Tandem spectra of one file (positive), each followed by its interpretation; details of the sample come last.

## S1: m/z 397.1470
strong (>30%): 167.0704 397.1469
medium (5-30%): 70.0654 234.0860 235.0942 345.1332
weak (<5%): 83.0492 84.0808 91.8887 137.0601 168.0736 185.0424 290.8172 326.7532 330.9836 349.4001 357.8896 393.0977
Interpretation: Tentatively Dihydrosyringin, COc1cc(CCCO)cc(OC)c1OC1OC(CO)C(O)C(O)C1O or a related isomer (C17H26O9, [M+Na]+). A better scan would help confirm this. Eluted at 130 s.
Chance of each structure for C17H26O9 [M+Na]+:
Dihydrosyringin, COc1cc(CCCO)cc(OC)c1OC1OC(CO)C(O)C(O)C1O, p=0.35
something else, p=0.65
Fragment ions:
397.1469 = C17H26NaO9+ (precursor)
235.0942 = C11H16NaO4+
234.0860 = C11H15NaO4+•
167.0704 = C9H11O3+

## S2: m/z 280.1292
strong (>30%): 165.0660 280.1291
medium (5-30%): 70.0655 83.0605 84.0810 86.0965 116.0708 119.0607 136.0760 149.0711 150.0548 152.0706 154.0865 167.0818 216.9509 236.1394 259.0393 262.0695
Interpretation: Best ion formula, uncertain: C13H18N3O4+. The call may need more than this one scan. Eluted at 131 s.
Chance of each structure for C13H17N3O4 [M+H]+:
asparaginyl-phenylalanine, NC(=O)CC(N)C(=O)NC(Cc1ccccc1)C(=O)O, p=0.35
NC(=O)C(Cc1ccccc1)NC(=O)C(N)CC(=O)O, p=0.06
something else, p=0.59
Fragment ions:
280.1291 = C13H18N3O4+ (precursor)
236.1394 = C12H18N3O2+
167.0818 = C8H11N2O2+
165.0660 = C8H9N2O2+
154.0865 = C8H12NO2+
152.0706 = C8H10NO2+
150.0548 = C8H8NO2+
149.0711 = C8H9N2O+
136.0760 = C8H10NO+
119.0607 = C7H7N2+
116.0708 = C5H10NO2+
86.0965 = C5H12N+
84.0810 = C5H10N+
83.0605 = C4H7N2+
70.0655 = C4H8N+

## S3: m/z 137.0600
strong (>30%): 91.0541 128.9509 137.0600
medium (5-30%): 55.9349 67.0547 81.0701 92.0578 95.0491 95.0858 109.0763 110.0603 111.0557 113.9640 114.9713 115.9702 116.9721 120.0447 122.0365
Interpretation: C8H9O2+; most likely C8H8O2 as [M+H]+. No structure assigned. Eluted at 128 s.

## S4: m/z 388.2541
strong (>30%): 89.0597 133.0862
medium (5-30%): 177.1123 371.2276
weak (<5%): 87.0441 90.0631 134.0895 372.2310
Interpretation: Likely Octaethylene glycol, OCCOCCOCCOCCOCCOCCOCCOCCO (C16H34O9, [M+NH4]+). Class: Organooxygen compounds. Eluted at 144 s.
Chance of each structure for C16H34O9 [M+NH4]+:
Octaethylene glycol, OCCOCCOCCOCCOCCOCCOCCOCCO, p=0.90
something else, p=0.10
Fragment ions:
371.2276 = C16H35O9+
177.1123 = C8H17O4+
133.0862 = C6H13O3+
89.0597 = C4H9O2+

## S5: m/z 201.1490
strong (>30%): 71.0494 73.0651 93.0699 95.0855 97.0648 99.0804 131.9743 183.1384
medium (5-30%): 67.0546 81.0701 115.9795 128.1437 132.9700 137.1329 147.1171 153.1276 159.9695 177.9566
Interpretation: C11H21O3+; most likely C11H20O3 as [M+H]+. No structure assigned. Eluted at 139 s.
Fragment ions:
183.1384 = C11H19O2+
153.1276 = C10H17O+
147.1171 = C11H15+
137.1329 = C10H17+
99.0804 = C6H11O+
97.0648 = C6H9O+
95.0855 = C7H11+
93.0699 = C7H9+
81.0701 = C6H9+
73.0651 = C4H9O+
71.0494 = C4H7O+
67.0546 = C5H7+

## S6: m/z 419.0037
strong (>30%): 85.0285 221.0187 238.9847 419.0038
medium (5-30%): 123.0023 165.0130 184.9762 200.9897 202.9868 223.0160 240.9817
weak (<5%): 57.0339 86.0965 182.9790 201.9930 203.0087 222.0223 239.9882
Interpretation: Likely Sucralose, OCC1OC(OC2(CCl)OC(CCl)C(O)C2O)C(O)C(O)C1Cl or a close isomer (C12H19Cl3O8, [M+Na]+). Class: Organooxygen compounds. Eluted at 144 s.
Chance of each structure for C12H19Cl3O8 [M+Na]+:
Sucralose, OCC1OC(OC2(CCl)OC(CCl)C(O)C2O)C(O)C(O)C1Cl, p=0.87
something else, p=0.13
Fragment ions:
419.0038 = C12H19Cl3NaO8+ (precursor)
240.9817 = C11H7Cl2O2+
238.9847 = C6H10Cl2NaO4+
223.0160 = C11H8ClO3+
221.0187 = C6H11ClNaO5+
203.0087 = C6H9ClNaO4+
85.0285 = C4H5O2+
57.0339 = C3H5O+

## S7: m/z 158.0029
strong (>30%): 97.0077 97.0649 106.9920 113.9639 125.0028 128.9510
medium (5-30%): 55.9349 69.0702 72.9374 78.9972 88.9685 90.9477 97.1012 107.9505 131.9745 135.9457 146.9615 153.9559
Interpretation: Reads as iron adduct ion (FeC5H10O2+). Eluted at 132 s.

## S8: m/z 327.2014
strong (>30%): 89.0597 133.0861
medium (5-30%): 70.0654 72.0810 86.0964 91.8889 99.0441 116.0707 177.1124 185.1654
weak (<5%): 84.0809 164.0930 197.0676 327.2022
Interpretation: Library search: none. No formula scored well. Low-mass fragments fit 133.0861 C6H13O3+, 116.0707 C5H10NO2+, 99.0441 C5H7O2+, 89.0597 C4H9O2+, 86.0964 C5H12N+, 72.0810 C4H10N+, 70.0654 C4H8N+. Eluted at 134 s.

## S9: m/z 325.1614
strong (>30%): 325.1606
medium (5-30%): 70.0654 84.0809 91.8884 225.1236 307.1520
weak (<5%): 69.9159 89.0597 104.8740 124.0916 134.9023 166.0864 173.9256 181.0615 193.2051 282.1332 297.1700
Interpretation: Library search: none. No formula scored well. Losses from the precursor: H2O to 307.1520. Low-mass fragments fit 89.0597 C4H9O2+, 84.0809 C5H10N+, 70.0654 C4H8N+. Eluted at 141 s.

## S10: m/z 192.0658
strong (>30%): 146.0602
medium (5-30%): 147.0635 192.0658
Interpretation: [M+H]+ of C10H9NO3; best candidate, uncertain: 5-hydroxyindole-3-acetic acid, O=C(O)Cc1c[nH]c2ccc(O)cc12. Class: Indoles and derivatives. Eluted at 142 s.
Chance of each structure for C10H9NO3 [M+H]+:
5-hydroxyindole-3-acetic acid, O=C(O)Cc1c[nH]c2ccc(O)cc12, p=0.56
(2-oxo-2,3-dihydro-1H-indol-3-yl)acetic acid, O=C(O)CC1C(O)=Nc2ccccc21, p=0.07
something else, p=0.37
Fragment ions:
192.0658 = C10H10NO3+ (precursor)
146.0602 = C9H8NO+

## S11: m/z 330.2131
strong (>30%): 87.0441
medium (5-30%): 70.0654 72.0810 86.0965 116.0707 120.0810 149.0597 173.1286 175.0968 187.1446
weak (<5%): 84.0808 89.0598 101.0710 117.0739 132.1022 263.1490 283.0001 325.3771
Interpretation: Best ion formula, uncertain: C14H28N5O4+. The call may need more than this one scan. Eluted at 128 s.
Fragment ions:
187.1446 = C9H19N2O2+
175.0968 = C8H15O4+
173.1286 = C8H17N2O2+
149.0597 = C9H9O2+
132.1022 = C6H14NO2+
120.0810 = C8H10N+
116.0707 = C5H10NO2+
101.0710 = C4H9N2O+
87.0441 = C4H7O2+
86.0965 = C5H12N+
84.0808 = C5H10N+
72.0810 = C4H10N+
70.0654 = C4H8N+

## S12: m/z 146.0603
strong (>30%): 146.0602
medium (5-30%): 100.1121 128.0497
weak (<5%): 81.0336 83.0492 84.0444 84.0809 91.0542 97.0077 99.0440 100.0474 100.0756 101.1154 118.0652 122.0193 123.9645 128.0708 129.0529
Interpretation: The ion is C9H8NO+. Eluted at 145 s.

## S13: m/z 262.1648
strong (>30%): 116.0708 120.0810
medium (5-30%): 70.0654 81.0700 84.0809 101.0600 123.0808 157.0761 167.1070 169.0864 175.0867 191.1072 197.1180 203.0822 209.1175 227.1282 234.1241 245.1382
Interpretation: Best ion formula, uncertain: C12H24NO5+. Eluted at 135 s.
Fragment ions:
245.1382 = C12H21O5+
227.1282 = C12H19O4+
209.1175 = C12H17O3+
197.1180 = C11H17O3+
191.1072 = C12H15O2+
169.0864 = C9H13O3+
167.1070 = C10H15O2+
123.0808 = C8H11O+
120.0810 = C8H10N+
116.0708 = C5H10NO2+
101.0600 = C5H9O2+
84.0809 = C5H10N+
81.0700 = C6H9+
70.0654 = C4H8N+

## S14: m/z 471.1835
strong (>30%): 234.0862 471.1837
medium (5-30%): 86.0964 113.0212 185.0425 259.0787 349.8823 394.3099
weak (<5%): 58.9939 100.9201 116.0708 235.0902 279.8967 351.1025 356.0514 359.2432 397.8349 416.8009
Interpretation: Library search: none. No formula scored well. Low-mass fragments fit 116.0708 C5H10NO2+, 86.0964 C5H12N+. Eluted at 146 s.

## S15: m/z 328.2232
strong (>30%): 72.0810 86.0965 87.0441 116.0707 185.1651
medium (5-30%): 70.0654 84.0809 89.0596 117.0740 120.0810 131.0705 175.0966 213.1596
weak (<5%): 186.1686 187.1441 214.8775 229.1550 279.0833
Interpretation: Tentatively Leu-Val-Pro, CC(C)CC(N)C(=O)NC(C(=O)N1CCCC1C(=O)O)C(C)C or a related isomer (C16H29N3O4, [M+H]+). Class: Carboxylic acids and derivatives. Eluted at 129 s.
Chance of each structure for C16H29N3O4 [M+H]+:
Ile-Val-Pro, CCC(C)C(N)C(=O)NC(C(=O)N1CCCC1C(=O)O)C(C)C, p=0.10
Val-Ile-Pro, CCC(C)C(NC(=O)C(N)C(C)C)C(=O)N1CCCC1C(=O)O, p=0.08
Leu-Val-Pro, CC(C)CC(N)C(=O)NC(C(=O)N1CCCC1C(=O)O)C(C)C, p=0.06
Val-Leu-Pro, CC(C)CC(NC(=O)C(N)C(C)C)C(=O)N1CCCC1C(=O)O, p=0.04
something else, p=0.72
Fragment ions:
229.1550 = C11H21N2O3+
213.1596 = C11H21N2O2+
187.1441 = C9H19N2O2+
185.1651 = C10H21N2O+
175.0966 = C8H15O4+
131.0705 = C6H11O3+
120.0810 = C8H10N+
116.0707 = C5H10NO2+
87.0441 = C4H7O2+
86.0965 = C5H12N+
84.0809 = C5H10N+
72.0810 = C4H10N+
70.0654 = C4H8N+

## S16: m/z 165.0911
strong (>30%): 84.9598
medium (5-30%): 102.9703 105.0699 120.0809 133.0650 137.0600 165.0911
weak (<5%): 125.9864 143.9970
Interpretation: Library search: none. No formula scored well. Losses from the precursor: CH4O to 133.0650. Low-mass fragments fit 137.0600 C8H9O2+, 120.0809 C8H10N+, 105.0699 C8H9+. Eluted at 143 s.

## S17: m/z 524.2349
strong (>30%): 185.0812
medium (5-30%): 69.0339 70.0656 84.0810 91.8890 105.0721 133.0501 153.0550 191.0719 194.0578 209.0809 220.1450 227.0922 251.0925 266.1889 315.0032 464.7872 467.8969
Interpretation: C22H38NO13+; most likely C22H34O13 as [M+NH4]+. No structure assigned. Class: Organooxygen compounds. A better scan would help confirm this. Eluted at 135 s.
Fragment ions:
251.0925 = C13H15O5+
227.0922 = C11H15O5+
209.0809 = C11H13O4+
194.0578 = C10H10O4+•
185.0812 = C9H13O4+
153.0550 = C8H9O3+
133.0501 = C5H9O4+
69.0339 = C4H5O+

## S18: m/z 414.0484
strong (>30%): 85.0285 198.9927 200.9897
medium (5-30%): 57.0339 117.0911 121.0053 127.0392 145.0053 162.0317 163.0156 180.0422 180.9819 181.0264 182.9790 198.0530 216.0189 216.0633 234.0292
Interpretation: Likely Sucralose, OCC1OC(OC2(CCl)OC(CCl)C(O)C2O)C(O)C(O)C1Cl or a close isomer (C12H19Cl3O8, [M+NH4]+). Class: Organooxygen compounds. Eluted at 144 s.
Chance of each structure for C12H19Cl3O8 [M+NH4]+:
Sucralose, OCC1OC(OC2(CCl)OC(CCl)C(O)C2O)C(O)C(O)C1Cl, p=0.46
OCC1OC(CCl)(OC2OC(CCl)C(Cl)C(O)C2O)C(O)C1O, p=0.08
OC1C(CCl)OC(OC2(CCl)OC(CCl)C(O)C2O)C(O)C1O, p=0.06
OCC1(OC2OC(CCl)C(Cl)C(O)C2O)OC(CCl)C(O)C1O, p=0.05
something else, p=0.35
Fragment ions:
234.0292 = C6H14Cl2NO4+
216.0633 = C6H15ClNO5+
216.0189 = C6H12Cl2NO3+
198.9927 = C6H9Cl2O3+
198.0530 = C6H13ClNO4+
181.0264 = C6H10ClO4+
180.9819 = C6H7Cl2O2+
180.0422 = C6H11ClNO3+
163.0156 = C6H8ClO3+
162.0317 = C6H9ClNO2+
145.0053 = C6H6ClO2+
127.0392 = C6H7O3+
121.0053 = C4H6ClO2+
117.0911 = C6H13O2+
85.0285 = C4H5O2+
57.0339 = C3H5O+

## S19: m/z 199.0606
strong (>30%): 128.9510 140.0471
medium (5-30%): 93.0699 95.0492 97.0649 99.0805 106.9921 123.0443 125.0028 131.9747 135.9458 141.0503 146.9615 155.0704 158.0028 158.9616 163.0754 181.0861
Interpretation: Tentatively Syringic acid, COc1cc(C(=O)O)cc(OC)c1O or a related isomer (C9H10O5, [M+H]+). Class: Benzene and substituted derivatives. Eluted at 138 s.
Chance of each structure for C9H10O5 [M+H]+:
Syringic acid, COc1cc(C(=O)O)cc(OC)c1O, p=0.21
3-Hydroxy-4,5-dimethoxybenzoic acid, COc1cc(C(=O)O)cc(O)c1OC, p=0.12
something else, p=0.67
Fragment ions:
155.0704 = C8H11O3+
140.0471 = C7H8O3+•
123.0443 = C7H7O2+
99.0805 = C6H11O+
97.0649 = C6H9O+
95.0492 = C6H7O+
93.0699 = C7H9+

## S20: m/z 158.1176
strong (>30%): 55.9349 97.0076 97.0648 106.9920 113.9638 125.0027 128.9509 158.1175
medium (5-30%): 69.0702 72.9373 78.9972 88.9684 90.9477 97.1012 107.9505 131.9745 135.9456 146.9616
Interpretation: The ion is C8H16NO2+. Much of the strong signal is not assigned to this ion. Eluted at 127 s.

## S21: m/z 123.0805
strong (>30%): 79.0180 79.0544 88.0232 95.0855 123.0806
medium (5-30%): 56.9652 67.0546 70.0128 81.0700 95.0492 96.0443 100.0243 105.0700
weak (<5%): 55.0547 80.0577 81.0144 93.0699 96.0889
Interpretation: C8H11O+; most likely C8H10O as [M+H]+. No structure assigned. Eluted at 145 s.
Fragment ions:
123.0806 = C8H11O+ (precursor)
105.0700 = C8H9+
95.0855 = C7H11+
95.0492 = C6H7O+
93.0699 = C7H9+
81.0700 = C6H9+
79.0544 = C6H7+
79.0180 = C5H3O+
67.0546 = C5H7+
55.0547 = C4H7+

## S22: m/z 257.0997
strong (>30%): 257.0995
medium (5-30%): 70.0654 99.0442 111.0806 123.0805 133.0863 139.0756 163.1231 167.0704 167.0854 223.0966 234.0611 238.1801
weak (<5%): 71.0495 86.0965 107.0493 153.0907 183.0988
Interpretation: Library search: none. No formula scored well. Losses from the precursor: C2H2O3 to 183.0988. Low-mass fragments fit 133.0863 C6H13O3+, 111.0806 C7H11O+, 107.0493 C7H7O+, 99.0442 C5H7O2+, 86.0965 C5H12N+, 71.0495 C4H7O+, 70.0654 C4H8N+. Eluted at 129 s.

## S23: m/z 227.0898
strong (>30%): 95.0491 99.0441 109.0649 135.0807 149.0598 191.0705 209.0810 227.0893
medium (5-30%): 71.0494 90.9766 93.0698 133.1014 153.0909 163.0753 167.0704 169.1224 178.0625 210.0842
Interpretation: Best ion formula, uncertain: C9H16NaO5+. Another ion of the same compound would help confirm this. Eluted at 133 s.
Fragment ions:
227.0893 = C9H16NaO5+ (precursor)
167.0704 = C9H11O3+
153.0909 = C9H13O2+
149.0598 = C9H9O2+
135.0807 = C9H11O+
109.0649 = C7H9O+
99.0441 = C5H7O2+
95.0491 = C6H7O+
93.0698 = C7H9+
71.0494 = C4H7O+

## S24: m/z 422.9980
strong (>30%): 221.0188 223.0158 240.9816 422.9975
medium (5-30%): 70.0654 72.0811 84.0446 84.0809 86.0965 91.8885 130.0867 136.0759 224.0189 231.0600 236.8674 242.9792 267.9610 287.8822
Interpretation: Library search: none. No formula scored well. Low-mass fragments fit 136.0759 C8H10NO+, 130.0867 C6H12NO2+, 86.0965 C5H12N+, 84.0809 C5H10N+, 84.0446 C4H6NO+, 72.0811 C4H10N+, 70.0654 C4H8N+. Eluted at 145 s.

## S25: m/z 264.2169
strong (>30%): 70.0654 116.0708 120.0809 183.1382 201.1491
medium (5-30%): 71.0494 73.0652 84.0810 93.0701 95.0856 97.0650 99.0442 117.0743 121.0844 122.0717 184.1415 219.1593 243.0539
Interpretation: Best ion formula, uncertain: C13H30NO4+. Eluted at 138 s.
Fragment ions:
219.1593 = C11H23O4+
201.1491 = C11H21O3+
183.1382 = C11H19O2+
99.0442 = C5H7O2+
97.0650 = C6H9O+
95.0856 = C7H11+
93.0701 = C7H9+
73.0652 = C4H9O+
71.0494 = C4H7O+
